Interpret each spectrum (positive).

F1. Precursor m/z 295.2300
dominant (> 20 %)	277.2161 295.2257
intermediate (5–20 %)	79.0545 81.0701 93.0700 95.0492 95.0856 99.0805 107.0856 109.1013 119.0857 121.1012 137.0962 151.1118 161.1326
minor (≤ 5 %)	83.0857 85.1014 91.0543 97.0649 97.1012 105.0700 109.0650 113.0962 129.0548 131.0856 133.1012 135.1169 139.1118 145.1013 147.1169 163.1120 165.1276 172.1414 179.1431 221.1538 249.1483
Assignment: Small ions: 95.0856 C7H11+, 95.0492 C6H7O+, 93.0700 C7H9+, 91.0543 C7H7+, 85.1014 C6H13+, 83.0857 C6H11+, 81.0701 C6H9+, 79.0545 C6H7+. RT = 541 s

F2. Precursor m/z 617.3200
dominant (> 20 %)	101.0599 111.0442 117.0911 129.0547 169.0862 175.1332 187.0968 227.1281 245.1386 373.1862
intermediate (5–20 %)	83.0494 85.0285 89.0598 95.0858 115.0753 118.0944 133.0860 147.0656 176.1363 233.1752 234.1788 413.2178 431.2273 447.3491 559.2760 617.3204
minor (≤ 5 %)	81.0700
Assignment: Small ions: 169.0862 C9H13O3+, 147.0656 C6H11O4+, 133.0860 C6H13O3+, 129.0547 C6H9O3+, 117.0911 C6H13O2+, 115.0753 C6H11O2+, 111.0442 C6H7O2+, 101.0599 C5H9O2+, 95.0858 C7H11+, 89.0598 C4H9O2+, 85.0285 C4H5O2+, 83.0494 C5H7O+. Candidate ion formulas, none certain: C29H50N2O10P+, score 0.37. RT = 547 s

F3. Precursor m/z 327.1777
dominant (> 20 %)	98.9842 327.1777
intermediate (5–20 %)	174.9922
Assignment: [M+Na]+ of C15H28O6; a weak lead is 6-oxo-6-[2-(2-pentoxyethoxy)ethoxy]hexanoic acid, CCCCCOCCOCCOC(=O)CCCCC(=O)O or something close to it. This ion alone may not settle the call. Estimated probability 0.52. RT = 560 s

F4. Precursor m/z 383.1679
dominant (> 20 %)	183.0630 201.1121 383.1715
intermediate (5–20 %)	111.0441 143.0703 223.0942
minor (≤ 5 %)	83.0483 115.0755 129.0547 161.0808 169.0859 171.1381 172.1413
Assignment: Small ions: 171.1381 C10H19O2+, 161.0808 C7H13O4+, 143.0703 C7H11O3+, 129.0547 C6H9O3+, 115.0755 C6H11O2+, 111.0441 C6H7O2+. Candidate ion formulas, none certain: C17H28NaO8+, score 0.16. RT = 551 s

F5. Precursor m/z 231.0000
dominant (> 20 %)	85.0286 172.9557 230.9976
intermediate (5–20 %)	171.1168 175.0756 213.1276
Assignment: C10H9Cl2O2+; most likely C10H8Cl2O2 as [M+H]+. No structure assigned. Estimated probability 0.78. RT = 559 s.
Assigned peaks: 85.0286: C4H5O2+; 172.9557: C7H3Cl2O+ (C3H6O lost); 230.9976: precursor
Structure candidates for C10H8Cl2O2 [M+H]+, most likely first: 1-(2,4-dichlorophenyl)butane-1,3-dione, CC(=O)CC(=O)c1ccc(Cl)cc1Cl (0.06); 1-(2,6-dichlorophenyl)butane-1,3-dione, CC(=O)CC(=O)c1c(Cl)cccc1Cl (0.05); not listed (0.89)

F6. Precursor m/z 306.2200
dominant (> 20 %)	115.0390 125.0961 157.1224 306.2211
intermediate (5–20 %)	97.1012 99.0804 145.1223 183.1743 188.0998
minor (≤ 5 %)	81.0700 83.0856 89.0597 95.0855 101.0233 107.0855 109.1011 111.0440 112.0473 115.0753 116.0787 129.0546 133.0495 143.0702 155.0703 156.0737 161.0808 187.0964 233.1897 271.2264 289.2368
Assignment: Small ions: 157.1224 C9H17O2+, 145.1223 C8H17O2+, 115.0753 C6H11O2+, 109.1011 C8H13+, 107.0855 C8H11+, 99.0804 C6H11O+, 97.1012 C7H13+, 95.0855 C7H11+, 89.0597 C4H9O2+, 83.0856 C6H11+, 81.0700 C6H9+. RT = 560 s

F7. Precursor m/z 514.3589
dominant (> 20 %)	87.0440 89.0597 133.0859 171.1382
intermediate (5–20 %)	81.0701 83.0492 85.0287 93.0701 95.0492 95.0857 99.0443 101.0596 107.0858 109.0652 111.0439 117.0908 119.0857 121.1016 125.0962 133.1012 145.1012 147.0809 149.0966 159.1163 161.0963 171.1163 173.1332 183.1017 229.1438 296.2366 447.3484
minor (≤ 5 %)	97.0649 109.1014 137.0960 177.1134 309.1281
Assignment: C24H52NO10+; most likely C24H48O10 as [M+NH4]+. No structure assigned. A better scan would help confirm this. Estimated probability 0.87. RT = 542 s.
Assigned peaks: 81.0701: C6H9+; 83.0492: C5H7O+; 85.0287: C4H5O2+; 87.0440: C4H7O2+; 89.0597: C4H9O2+; 93.0701: C7H9+; 95.0492: C6H7O+; 95.0857: C7H11+; 97.0649: C6H9O+; 99.0443: C5H7O2+; 101.0596: C5H9O2+; 107.0858: C8H11+; 109.0652: C7H9O+; 109.1014: C8H13+; 111.0439: C6H7O2+; 117.0908: C6H13O2+; 119.0857: C9H11+; 121.1016: C9H13+; 125.0962: C8H13O+; 133.0859: C6H13O3+; 133.1012: C10H13+; 137.0960: C9H13O+; 145.1012: C11H13+; 147.0809: C10H11O+; 149.0966: C10H13O+; 159.1163: C12H15+; 161.0963: C11H13O+; 171.1163: C13H15+; 171.1382: C10H19O2+; 173.1332: C13H17+; 183.1017: C10H15O3+; 229.1438: C12H21O4+

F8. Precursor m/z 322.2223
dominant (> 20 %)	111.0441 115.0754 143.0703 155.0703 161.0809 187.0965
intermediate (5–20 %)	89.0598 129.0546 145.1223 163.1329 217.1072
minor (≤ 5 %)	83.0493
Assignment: Composition C15H32NO6+; not identified further. Estimated probability 1.00. RT = 561 s.
Assigned peaks: 83.0493: C5H7O+; 89.0598: C4H9O2+; 111.0441: C6H7O2+; 115.0754: C6H11O2+; 129.0546: C6H9O3+; 143.0703: C7H11O3+; 145.1223: C8H17O2+; 155.0703: C8H11O3+; 161.0809: C7H13O4+; 163.1329: C8H19O3+

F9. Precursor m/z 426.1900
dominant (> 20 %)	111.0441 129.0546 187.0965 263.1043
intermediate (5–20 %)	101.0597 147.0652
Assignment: C18H33ClNO8+; most likely C18H29ClO8 as [M+NH4]+. No structure assigned. This ion alone may not settle the call. Estimated probability 0.72. RT = 551 s.
Assigned peaks: 101.0597: C5H9O2+; 111.0441: C6H7O2+; 129.0546: C6H9O3+; 147.0652: C6H11O4+; 187.0965: C9H15O4+; 263.1043: C12H20ClO4+

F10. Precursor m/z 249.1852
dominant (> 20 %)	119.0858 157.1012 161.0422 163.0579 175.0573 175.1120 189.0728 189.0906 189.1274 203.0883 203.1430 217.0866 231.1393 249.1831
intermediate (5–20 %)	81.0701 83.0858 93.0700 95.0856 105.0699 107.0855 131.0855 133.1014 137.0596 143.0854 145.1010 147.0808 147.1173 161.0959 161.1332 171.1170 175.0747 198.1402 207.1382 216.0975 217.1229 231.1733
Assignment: Composition C16H25O2+; not identified further. A better scan would help confirm this. RT = 534 s

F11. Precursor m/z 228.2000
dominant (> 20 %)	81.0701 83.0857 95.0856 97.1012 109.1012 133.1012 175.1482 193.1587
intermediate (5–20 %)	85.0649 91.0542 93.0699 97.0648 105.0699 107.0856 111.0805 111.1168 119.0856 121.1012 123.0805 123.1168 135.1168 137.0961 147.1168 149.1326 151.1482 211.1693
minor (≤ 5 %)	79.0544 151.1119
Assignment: Not annotated. RT = 561 s

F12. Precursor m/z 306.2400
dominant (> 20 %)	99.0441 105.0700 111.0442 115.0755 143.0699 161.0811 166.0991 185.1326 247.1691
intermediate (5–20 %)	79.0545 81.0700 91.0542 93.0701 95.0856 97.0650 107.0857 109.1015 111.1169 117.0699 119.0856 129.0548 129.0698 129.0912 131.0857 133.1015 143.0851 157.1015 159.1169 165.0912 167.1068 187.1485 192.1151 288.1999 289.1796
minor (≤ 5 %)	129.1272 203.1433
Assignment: Best ion formula, uncertain: C17H33NNaO2+. This ion alone may not settle the call. Estimated probability 0.54. RT = 535 s.
Assigned peaks: 79.0545: C6H7+; 81.0700: C6H9+; 91.0542: C7H7+; 93.0701: C7H9+; 95.0856: C7H11+; 97.0650: C6H9O+; 99.0441: C5H7O2+; 105.0700: C8H9+; 107.0857: C8H11+; 109.1015: C8H13+; 111.0442: C6H7O2+; 111.1169: C8H15+; 115.0755: C6H11O2+; 117.0699: C9H9+; 119.0856: C9H11+; 129.0912: C7H13O2+; 129.1272: C8H17O+; 131.0857: C10H11+; 133.1015: C10H13+; 159.1169: C12H15+; 167.1068: C10H15O2+; 187.1485: C14H19+

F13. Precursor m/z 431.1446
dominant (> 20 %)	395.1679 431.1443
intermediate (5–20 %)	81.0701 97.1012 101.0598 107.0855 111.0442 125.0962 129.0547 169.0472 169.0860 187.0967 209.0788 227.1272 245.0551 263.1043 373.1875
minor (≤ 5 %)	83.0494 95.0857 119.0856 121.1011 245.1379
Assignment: C18H29ClNaO8+; most likely C18H29ClO8 as [M+Na]+. No structure assigned. Estimated probability 0.89. RT = 552 s.
Assigned peaks: 81.0701: C6H9+; 83.0494: C5H7O+; 95.0857: C7H11+; 97.1012: C7H13+; 101.0598: C5H9O2+; 107.0855: C8H11+; 111.0442: C6H7O2+; 119.0856: C9H11+; 121.1011: C9H13+; 125.0962: C8H13O+; 129.0547: C6H9O3+; 169.0472: C6H10NaO4+; 169.0860: C9H13O3+; 187.0967: C9H15O4+; 209.0788: C9H14NaO4+; 227.1272: C12H19O4+; 245.0551: C9H15ClNaO4+; 245.1379: C12H21O5+; 395.1679: C18H28NaO8+ (HCl lost); 431.1443: precursor

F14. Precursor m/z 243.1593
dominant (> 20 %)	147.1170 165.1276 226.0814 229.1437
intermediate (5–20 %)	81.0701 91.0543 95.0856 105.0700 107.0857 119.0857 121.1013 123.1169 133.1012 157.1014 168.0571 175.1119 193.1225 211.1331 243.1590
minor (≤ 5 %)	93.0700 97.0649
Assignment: Tentatively the lipid FA 12:2;O2 methyl ester (C13H22O4, [M+H]+). Estimated probability 0.54. RT = 536 s.
Assigned peaks: 81.0701: C6H9+; 91.0543: C7H7+; 93.0700: C7H9+; 95.0856: C7H11+; 97.0649: C6H9O+; 105.0700: C8H9+; 107.0857: C8H11+; 119.0857: C9H11+; 121.1013: C9H13+; 123.1169: C9H15+; 133.1012: C10H13+; 147.1170: C11H15+ (C2H8O4 lost); 157.1014: C12H13+ (CH10O4 lost); 165.1276: C11H17O+ (C2H6O3 lost); 175.1119: C12H15O+ (CH8O3 lost); 193.1225: C12H17O2+ (CH6O2 lost); 211.1331: C12H19O3+ (CH4O lost); 229.1437: C12H21O4+ (CH2 lost); 243.1590: precursor

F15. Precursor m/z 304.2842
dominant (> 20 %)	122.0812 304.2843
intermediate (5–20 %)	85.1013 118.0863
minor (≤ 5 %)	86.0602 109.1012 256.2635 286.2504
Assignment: C17H38NO3+; most likely C17H37NO3 as [M+H]+. No structure assigned. Likely class: Organonitrogen compounds. Estimated probability 0.80. RT = 555 s.
Assigned peaks: 85.1013: C6H13+; 86.0602: C4H8NO+; 109.1012: C8H13+; 118.0863: C5H12NO2+; 122.0812: C4H12NO3+; 256.2635: C16H34NO+ (CH4O2 lost); 304.2843: precursor
Structure candidates for C17H37NO3 [M+H]+, most likely first: N,N-bis(2-hydroxyethyl)tridecan-1-amine oxide, CCCCCCCCCCCCC[N+]([O-])(CCO)CCO (0.46); not listed (0.54)

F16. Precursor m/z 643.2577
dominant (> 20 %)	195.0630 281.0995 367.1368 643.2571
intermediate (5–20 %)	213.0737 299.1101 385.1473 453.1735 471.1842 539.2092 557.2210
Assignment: Likely CC(O)CC(=O)OC(C)CC(=O)OC(C)CC(=O)OC(C)CC(=O)OC(C)CC(=O)OC(C)CC(=O)OC(C)CC(=O)O (C28H44O15, [M+Na]+). Likely class: Carboxylic acids and derivatives. Estimated probability 0.80. RT = 530 s.
Assigned peaks: 195.0630: C8H12NaO4+; 213.0737: C8H14NaO5+; 281.0995: C12H18NaO6+; 299.1101: C12H20NaO7+; 367.1368: C16H24NaO8+; 385.1473: C16H26NaO9+; 453.1735: C20H30NaO10+; 471.1842: C20H32NaO11+; 539.2092: C24H36NaO12+; 557.2210: C24H38NaO13+ (C4H6O2 lost); 643.2571: precursor
Structure candidates for C28H44O15 [M+Na]+, most likely first: CC(O)CC(=O)OC(C)CC(=O)OC(C)CC(=O)OC(C)CC(=O)OC(C)CC(=O)OC(C)CC(=O)OC(C)CC(=O)O (0.80); not listed (0.20)

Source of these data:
Source given for the study: environmental samples
Acquired on: Q Exactive
Study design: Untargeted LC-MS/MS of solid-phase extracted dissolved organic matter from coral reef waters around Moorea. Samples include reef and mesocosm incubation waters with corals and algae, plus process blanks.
Setting: coral reef, Moorea
Extract: solid-phase extraction (PPL)
Material: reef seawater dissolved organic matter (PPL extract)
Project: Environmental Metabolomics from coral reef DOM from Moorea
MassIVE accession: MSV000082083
